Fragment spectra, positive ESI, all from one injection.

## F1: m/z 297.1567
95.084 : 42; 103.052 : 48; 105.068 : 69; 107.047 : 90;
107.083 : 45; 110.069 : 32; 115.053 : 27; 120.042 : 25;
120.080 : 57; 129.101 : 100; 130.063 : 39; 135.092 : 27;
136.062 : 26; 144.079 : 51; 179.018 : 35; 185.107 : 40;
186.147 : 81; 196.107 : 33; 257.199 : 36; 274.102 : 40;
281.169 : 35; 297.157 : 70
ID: No confident formula. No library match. RT = 411 s

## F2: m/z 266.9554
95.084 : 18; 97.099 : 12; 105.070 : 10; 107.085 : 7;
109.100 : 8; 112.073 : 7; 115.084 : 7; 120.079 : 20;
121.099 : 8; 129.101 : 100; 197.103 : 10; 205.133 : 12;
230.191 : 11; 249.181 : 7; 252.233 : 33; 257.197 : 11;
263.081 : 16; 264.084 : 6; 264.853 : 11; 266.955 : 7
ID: No confident formula. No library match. RT = 356 s

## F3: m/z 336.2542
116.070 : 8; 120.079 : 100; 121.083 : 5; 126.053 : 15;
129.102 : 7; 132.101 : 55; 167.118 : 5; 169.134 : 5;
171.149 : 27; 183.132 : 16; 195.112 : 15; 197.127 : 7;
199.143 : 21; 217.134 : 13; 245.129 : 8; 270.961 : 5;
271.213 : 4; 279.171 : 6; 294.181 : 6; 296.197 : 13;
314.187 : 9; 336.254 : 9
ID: By mass alone: 116.070 C5H10NO2+. Tentative formulas, best first: C20H34NO3+ 0.16. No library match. RT = 369 s

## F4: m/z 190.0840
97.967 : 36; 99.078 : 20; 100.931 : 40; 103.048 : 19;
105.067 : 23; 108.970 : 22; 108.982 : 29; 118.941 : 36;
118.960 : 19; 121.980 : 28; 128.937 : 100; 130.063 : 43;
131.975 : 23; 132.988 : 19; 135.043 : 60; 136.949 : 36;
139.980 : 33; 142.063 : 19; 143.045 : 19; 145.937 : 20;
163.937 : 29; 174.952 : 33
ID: Tentative composition C11H12NO2+. A better scan would help confirm this. Some main peaks are unassigned, so the spectrum may be mixed. RT = 397 s

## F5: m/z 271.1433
95.049 : 6 "C6H7O+"; 117.057 : 5; 117.070 : 6 "C9H9+"; 120.080 : 11 "C8H10N+";
124.111 : 4 "C8H14N+"; 129.101 : 21 "C6H13N2O+"; 130.065 : 14 "C9H8N+"; 143.071 : 14;
144.079 : 100 "C10H10N+"; 145.081 : 5; 158.096 : 5 "C11H12N+"; 159.091 : 20 "C10H11N2+";
160.097 : 5; 167.061 : 4; 179.149 : 4; 185.065 : 5;
187.086 : 7 "C11H11N2O+"; 198.131 : 4; 213.139 : 5; 234.221 : 10;
235.205 : 4; 252.231 : 16
ID: Tentative composition C16H19N2O2+. Another ion of the same compound would help confirm this. RT = 405 s

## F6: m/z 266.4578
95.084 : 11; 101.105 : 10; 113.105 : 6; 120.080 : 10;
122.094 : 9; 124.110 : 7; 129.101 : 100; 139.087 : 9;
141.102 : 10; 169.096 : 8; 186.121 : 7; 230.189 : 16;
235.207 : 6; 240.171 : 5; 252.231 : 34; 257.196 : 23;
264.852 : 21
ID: No confident formula. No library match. RT = 375 s

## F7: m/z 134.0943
103.053 : 10 "C8H7+"; 104.049 : 14 "C7H6N+"; 105.043 : 5; 105.068 : 15 "C8H9+";
115.054 : 4; 117.056 : 13; 118.064 : 93 "C8H8N+"; 119.071 : 100;
120.075 : 12; 132.079 : 5; 134.095 : 23 "C9H12N+ (precursor)"
ID: The ion is C9H12N+. RT = 419 s.
Chance of each structure for C9H13NO [M+H-H2O]+: Halostachine, CNCC(O)c1ccccc1: 30%; none of these: 70%

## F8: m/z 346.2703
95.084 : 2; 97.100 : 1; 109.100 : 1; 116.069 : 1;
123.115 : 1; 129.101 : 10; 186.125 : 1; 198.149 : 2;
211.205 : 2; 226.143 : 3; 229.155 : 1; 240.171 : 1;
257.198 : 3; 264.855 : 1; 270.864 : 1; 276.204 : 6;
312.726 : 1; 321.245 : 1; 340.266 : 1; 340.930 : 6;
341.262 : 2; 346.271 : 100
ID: By mass alone: 116.069 C5H10NO2+, 97.100 C7H13+. No confident formula. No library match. RT = 347 s

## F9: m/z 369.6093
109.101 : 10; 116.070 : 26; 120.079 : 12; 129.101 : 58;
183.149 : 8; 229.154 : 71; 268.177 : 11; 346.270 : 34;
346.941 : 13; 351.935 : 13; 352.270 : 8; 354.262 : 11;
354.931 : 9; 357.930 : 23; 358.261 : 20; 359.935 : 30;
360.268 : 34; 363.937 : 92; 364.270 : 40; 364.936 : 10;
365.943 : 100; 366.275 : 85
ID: By mass alone: 116.070 C5H10NO2+, 109.101 C8H13+. No confident formula. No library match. RT = 348 s

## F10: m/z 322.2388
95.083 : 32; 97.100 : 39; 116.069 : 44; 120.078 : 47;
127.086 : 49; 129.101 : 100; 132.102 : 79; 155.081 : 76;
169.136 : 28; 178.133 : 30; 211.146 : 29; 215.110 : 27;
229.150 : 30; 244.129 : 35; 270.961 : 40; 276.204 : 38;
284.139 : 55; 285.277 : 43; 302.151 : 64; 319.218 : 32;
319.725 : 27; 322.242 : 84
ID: By mass alone: 116.069 C5H10NO2+, 97.100 C7H13+. No confident formula. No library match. RT = 371 s

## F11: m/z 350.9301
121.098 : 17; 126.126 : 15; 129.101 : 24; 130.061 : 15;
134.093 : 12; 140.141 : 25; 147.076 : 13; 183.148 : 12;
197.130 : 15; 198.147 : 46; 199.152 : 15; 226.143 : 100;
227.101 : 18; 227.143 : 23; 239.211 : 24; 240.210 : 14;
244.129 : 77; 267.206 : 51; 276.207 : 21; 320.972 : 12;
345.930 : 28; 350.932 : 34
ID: By mass alone: 140.141 C9H18N+, 126.126 C8H16N+. No confident formula. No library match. RT = 387 s

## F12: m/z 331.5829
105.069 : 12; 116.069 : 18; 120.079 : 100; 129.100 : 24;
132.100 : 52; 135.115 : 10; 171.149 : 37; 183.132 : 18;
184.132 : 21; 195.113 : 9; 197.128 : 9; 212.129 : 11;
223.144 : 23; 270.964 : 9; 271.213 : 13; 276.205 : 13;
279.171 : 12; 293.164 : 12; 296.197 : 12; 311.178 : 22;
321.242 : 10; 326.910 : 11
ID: By mass alone: 116.069 C5H10NO2+. No confident formula. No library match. RT = 370 s

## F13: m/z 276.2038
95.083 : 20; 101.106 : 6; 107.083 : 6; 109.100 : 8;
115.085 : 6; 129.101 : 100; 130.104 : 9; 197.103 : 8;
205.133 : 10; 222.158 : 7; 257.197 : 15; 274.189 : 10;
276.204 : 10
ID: By mass alone: 115.085 C5H11N2O+, 101.106 C5H13N2+. Tentative formulas, best first: C16H26N3O+ 0.21. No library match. RT = 346 s

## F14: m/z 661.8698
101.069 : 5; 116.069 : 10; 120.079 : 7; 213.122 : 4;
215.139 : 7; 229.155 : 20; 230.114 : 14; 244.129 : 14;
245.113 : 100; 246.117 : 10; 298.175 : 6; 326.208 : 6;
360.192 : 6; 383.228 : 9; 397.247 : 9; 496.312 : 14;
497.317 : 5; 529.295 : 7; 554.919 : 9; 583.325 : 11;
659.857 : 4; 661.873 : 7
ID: By mass alone: 116.069 C5H10NO2+, 101.069 C4H9N2O+. No confident formula. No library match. RT = 373 s

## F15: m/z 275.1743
98.950 : 3; 103.054 : 6 "C8H7+"; 105.068 : 10 "C8H9+"; 109.098 : 3;
113.087 : 4; 117.068 : 7 "C9H9+"; 129.051 : 3; 129.101 : 52 "C6H13N2O+";
132.080 : 5 "C9H10N+"; 134.094 : 7 "C9H12N+"; 139.085 : 6 "C7H11N2O+"; 143.071 : 8;
144.043 : 4; 144.080 : 100 "C10H10N+"; 145.083 : 6; 160.077 : 7;
162.090 : 13 "C10H12NO+"; 201.047 : 10; 205.133 : 3; 212.176 : 4;
230.110 : 3; 257.197 : 6
ID: C16H23N2O2+; most likely C16H22N2O2 as [M+H]+. No structure assigned. Class: Indoles and derivatives. A better scan would help confirm this. RT = 393 s.
Chance of each structure for C16H22N2O2 [M+H]+: 6-hydroxy-N-[2-(1H-indol-3-yl)ethyl]hexanamide, O=C(CCCCCO)NCCc1c[nH]c2ccccc12: 11%; 2-Hydroxy-N-[2-(1H-indol-3-yl)ethyl]-3-methylpentanamide, CCC(C)C(O)C(=O)NCCc1c[nH]c2ccccc12: 3%; N-[2-(1H-indol-3-yl)ethyl]-4-methoxypentanamide, COC(C)CCC(=O)NCCc1c[nH]c2ccccc12: 3%; none of these: 83%

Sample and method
Organism or sample type: Xenorhabdus
Acquired on: impact
Study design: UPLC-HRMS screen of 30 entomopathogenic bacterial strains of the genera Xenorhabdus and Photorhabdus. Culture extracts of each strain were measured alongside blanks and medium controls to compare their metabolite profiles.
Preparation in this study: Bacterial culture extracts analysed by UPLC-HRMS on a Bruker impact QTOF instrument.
Study: Xenorhabdus Photorhabdus GoetheUni
Repository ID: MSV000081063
